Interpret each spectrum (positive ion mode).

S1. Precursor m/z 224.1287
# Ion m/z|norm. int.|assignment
79.056|14|C6H7+
81.070|27|C6H9+
91.056|16|C7H7+
93.070|35|C7H9+
95.086|20|C7H11+
99.081|20|C6H11O+
109.101|25|C8H13+
121.066|16|
155.977|46|
162.009|18|
165.055|49|C9H9O3+ (C3H9N lost)
177.956|26|
200.972|41|
224.128|100|precursor
Ion formula probably C12H18NO3+. This scan alone may not settle the call. Observed at 5.5 min.

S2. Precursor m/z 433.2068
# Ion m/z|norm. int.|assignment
83.050|6|C5H7O+
111.044|13|C6H7O2+
113.060|2|
127.075|5|C7H11O2+
129.055|5|C6H9O3+
155.070|100|C8H11O3+
156.073|9|
173.081|21|C8H13O4+
199.096|2|
217.107|16|
261.133|2|
389.180|9|
405.162|3|
433.206|36|precursor
Tentatively Lactone G (AA-DEG), O=C1CCCCC(=O)OCCOCCO1 (C10H16O5, [2M+H]+). Another ion of the same compound would help confirm this. Observed at 5.5 min.

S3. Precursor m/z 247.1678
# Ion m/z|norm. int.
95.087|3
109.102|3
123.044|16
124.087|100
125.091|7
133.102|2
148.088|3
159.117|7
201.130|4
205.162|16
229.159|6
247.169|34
The ion at 124.087 would be the monomer if this is a proton-bound dimer. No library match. Formula: undetermined. Low-mass fragments fit 159.117 C12H15+, 124.087 C6H10N3+. Observed at 5.5 min.

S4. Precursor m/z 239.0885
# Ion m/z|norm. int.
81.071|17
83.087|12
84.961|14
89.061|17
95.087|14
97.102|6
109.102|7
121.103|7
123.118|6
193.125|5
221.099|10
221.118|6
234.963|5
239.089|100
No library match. Formula: undetermined. Low-mass fragments fit 109.102 C8H13+, 97.102 C7H13+. Observed at 5.6 min.

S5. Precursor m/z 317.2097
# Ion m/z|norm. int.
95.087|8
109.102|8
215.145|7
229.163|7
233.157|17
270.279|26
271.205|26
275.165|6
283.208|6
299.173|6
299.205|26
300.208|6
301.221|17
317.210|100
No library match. Formula: undetermined. Neutral losses: C3H6 to 275.165, CH2O2 to 271.205. Low-mass fragments fit 109.102 C8H13+. Observed at 5.6 min.

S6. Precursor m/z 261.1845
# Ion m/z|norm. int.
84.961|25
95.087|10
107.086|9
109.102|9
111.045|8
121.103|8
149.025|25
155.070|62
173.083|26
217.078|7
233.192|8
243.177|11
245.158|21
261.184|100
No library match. Formula: undetermined. Neutral losses: CO to 233.192. Low-mass fragments fit 173.083 C9H9N4+, 109.102 C8H13+, 107.086 C8H11+. Observed at 5.6 min.

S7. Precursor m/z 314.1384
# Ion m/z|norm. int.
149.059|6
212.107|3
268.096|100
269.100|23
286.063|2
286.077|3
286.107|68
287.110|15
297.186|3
The ion is C18H20NO4+. This scan alone may not settle the call. Observed at 5.6 min.

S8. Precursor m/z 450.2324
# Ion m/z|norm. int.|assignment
111.045|7|C6H7O2+
136.095|3|
137.982|3|
155.070|97|C8H11O3+
156.075|5|
173.081|22|C8H13O4+
207.855|3|
217.110|20|C13H15NO2+•
233.271|3|
311.261|4|
345.161|3|
389.185|6|
433.206|100|
434.209|24|
The ion is C20H36NO10+. Likely class: Carboxylic acids and derivatives. This scan alone may not settle the call. Observed at 5.6 min.

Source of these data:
Source given for the study: Homo sapiens
Instrument: Q Exactive
Preparation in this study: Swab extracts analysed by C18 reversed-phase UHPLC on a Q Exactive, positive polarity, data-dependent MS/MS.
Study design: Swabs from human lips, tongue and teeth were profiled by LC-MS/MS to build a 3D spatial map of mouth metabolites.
Method: C18 RP-UHPLC, Q Exactive, positive mode
Title: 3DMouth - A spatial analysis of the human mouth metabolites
